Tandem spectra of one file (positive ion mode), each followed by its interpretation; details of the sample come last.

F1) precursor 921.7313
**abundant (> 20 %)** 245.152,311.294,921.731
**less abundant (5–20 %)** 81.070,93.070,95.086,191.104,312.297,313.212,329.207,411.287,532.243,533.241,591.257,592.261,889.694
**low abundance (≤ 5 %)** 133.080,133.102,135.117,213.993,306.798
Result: Low-mass fragments fit 95.086 C7H11+, 93.070 C7H9+, 81.070 C6H9+. No formula scored well. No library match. Eluted at 10.9 min.

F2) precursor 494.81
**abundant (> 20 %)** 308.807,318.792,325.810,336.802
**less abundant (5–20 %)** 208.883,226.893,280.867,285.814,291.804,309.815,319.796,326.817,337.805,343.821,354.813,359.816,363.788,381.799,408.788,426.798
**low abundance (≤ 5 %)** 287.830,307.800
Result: Reads as inorganic or metal-containing ion. (p = 0.80). Eluted at 10.9 min.

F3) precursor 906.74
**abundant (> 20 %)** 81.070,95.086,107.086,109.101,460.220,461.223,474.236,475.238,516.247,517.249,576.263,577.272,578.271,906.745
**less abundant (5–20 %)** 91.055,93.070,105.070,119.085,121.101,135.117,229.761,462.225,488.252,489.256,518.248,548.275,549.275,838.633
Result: Low-mass fragments fit 119.085 C9H11+, 109.101 C8H13+, 107.086 C8H11+, 105.070 C8H9+, 95.086 C7H11+, 93.070 C7H9+, 91.055 C7H7+, 81.070 C6H9+. Often a marker: 91.055 (benzyl or tropylium); isomers are possible. No formula scored well. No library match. Eluted at 10.9 min.

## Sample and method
Source: Euphorbiaceae
Acquired on: Q-Exactive Plus
Preparation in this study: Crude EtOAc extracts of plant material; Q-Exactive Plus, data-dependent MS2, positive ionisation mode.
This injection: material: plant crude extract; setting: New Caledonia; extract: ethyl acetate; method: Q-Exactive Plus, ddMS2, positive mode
Title: New Caledonian Euphorbiaceae part1
MassIVE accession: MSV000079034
